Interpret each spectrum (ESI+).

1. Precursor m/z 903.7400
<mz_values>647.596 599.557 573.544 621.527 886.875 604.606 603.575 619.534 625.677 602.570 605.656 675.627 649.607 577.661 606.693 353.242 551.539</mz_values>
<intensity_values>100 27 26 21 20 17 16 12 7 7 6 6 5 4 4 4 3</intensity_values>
<ann>"" "C44H71+" "C35H73O5+" "" "" "" "" "" "" "" "" "" "C40H82NaO4+" "" "" "" ""</ann>
Ion formula probably C57H100NaO6+. Retention time: 4052 s.

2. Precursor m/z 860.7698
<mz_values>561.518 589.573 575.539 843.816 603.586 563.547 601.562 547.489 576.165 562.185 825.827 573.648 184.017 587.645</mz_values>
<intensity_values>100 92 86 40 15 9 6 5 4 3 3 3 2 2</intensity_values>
The ion is C54H102NO6+. A better scan would help confirm this. Retention time: 4003 s.

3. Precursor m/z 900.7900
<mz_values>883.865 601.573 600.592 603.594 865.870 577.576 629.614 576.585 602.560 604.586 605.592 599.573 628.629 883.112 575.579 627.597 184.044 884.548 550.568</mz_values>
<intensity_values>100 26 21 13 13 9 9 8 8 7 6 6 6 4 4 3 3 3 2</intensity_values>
Ion formula probably C57H104NO6+. The selected precursor is its M+2 isotope peak. Retention time: 3998 s.

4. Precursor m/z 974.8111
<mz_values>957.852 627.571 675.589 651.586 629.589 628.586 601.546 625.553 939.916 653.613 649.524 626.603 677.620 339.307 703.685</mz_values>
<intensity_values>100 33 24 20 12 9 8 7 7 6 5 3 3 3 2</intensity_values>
Ion formula probably C63H108NO6+. A better scan would help confirm this. Much of the strong signal is not assigned to this ion. Retention time: 3985 s.

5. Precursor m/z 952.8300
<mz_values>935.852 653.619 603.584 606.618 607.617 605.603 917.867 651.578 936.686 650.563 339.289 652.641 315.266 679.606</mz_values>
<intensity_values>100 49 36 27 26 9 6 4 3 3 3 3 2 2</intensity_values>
Ion formula probably C61H110NO6+. A better scan would help confirm this. Retention time: 4092 s.

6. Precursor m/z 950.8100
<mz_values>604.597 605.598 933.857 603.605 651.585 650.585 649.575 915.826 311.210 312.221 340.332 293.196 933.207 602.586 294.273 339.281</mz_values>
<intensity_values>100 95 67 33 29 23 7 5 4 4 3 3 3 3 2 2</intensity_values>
Ion formula probably C61H108NO6+. A better scan would help confirm this. Retention time: 4001 s.

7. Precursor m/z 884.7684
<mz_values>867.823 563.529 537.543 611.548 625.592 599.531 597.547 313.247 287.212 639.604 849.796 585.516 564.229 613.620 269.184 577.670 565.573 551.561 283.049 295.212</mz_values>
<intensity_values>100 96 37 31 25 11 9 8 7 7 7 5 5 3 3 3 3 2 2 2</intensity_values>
<ann>"" "" "" "" "C43H77O2+" "" "" "" "" "C44H79O2+" "" "" "" "" "" "" "" "" "" ""</ann>
Ion formula probably C56H102NO6+. Retention time: 4004 s.

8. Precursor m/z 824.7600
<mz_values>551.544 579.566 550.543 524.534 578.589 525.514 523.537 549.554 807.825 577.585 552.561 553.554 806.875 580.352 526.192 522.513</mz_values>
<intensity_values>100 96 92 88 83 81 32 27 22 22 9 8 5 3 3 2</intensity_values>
Ion formula probably C51H100NO6+. The selected precursor is its M+2 isotope peak. Retention time: 4050 s.

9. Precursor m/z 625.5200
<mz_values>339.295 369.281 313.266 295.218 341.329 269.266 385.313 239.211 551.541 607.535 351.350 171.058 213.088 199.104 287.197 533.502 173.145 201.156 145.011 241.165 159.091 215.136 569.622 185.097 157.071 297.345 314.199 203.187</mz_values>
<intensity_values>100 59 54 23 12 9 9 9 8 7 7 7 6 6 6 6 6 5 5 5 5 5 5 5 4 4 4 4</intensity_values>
The ion is C41H69O4+. A better scan would help confirm this. Much of the strong signal is not assigned to this ion. Retention time: 4048 s.

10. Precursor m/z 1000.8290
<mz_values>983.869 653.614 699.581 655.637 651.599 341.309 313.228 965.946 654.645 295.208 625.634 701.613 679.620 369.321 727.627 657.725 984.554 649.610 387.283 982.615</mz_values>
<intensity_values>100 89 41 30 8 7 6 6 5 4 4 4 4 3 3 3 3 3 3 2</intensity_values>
Ion formula probably C65H110NO6+. Retention time: 4035 s.

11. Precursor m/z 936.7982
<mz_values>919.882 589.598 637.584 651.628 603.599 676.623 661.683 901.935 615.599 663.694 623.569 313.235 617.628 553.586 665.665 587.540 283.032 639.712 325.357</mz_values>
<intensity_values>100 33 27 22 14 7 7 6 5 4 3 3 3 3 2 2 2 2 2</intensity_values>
Ion formula probably C60H106NO6+. Much of the strong signal is not assigned to this ion. Retention time: 4005 s.

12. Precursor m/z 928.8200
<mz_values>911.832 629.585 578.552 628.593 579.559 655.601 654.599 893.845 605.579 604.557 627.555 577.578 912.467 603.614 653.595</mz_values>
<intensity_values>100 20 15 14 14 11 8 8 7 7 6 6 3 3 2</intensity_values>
Ion formula probably C59H108NO6+. The selected precursor is its M+2 isotope peak. Retention time: 4090 s.

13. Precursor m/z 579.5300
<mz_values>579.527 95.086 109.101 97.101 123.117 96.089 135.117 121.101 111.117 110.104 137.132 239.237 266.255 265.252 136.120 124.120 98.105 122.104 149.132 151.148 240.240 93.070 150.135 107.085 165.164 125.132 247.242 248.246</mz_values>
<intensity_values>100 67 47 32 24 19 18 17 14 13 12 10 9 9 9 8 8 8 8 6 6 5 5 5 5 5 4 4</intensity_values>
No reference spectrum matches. No confident formula. Small ions: 165.164 C12H21+, 151.148 C11H19+, 149.132 C11H17+, 137.132 C10H17+, 135.117 C10H15+, 125.132 C9H17+, 123.117 C9H15+, 121.101 C9H13+, 111.117 C8H15+, 109.101 C8H13+, 107.085 C8H11+, 97.101 C7H13+, 95.086 C7H11+, 93.070 C7H9+. Retention time: 4145 s.

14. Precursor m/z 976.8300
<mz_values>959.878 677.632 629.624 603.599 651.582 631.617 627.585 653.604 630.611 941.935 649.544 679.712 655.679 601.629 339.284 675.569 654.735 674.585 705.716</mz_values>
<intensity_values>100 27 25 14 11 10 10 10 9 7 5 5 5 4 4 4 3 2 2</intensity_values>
The ion is C63H110NO6+. Much of the strong signal is not assigned to this ion. Retention time: 4047 s.

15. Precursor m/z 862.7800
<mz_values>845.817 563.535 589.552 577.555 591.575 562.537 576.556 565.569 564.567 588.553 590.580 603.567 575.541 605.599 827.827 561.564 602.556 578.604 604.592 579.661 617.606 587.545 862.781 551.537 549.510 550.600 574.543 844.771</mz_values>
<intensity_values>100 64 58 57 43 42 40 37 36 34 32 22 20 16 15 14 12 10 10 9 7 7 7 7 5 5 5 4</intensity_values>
Ion formula probably C54H104NO6+. A better scan would help confirm this. Retention time: 4024 s.

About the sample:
Source: Homo sapiens
Mass spectrometer: LTQ Orbitrap Velos
Preparation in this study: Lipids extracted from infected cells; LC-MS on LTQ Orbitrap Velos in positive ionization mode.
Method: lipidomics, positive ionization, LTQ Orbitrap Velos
Treatment: icSARS-CoV delta ORF6 mutant infection
Strain: 2B4
Time: 12 h post-infection
Dose: MOI 5
Material: cells
Title: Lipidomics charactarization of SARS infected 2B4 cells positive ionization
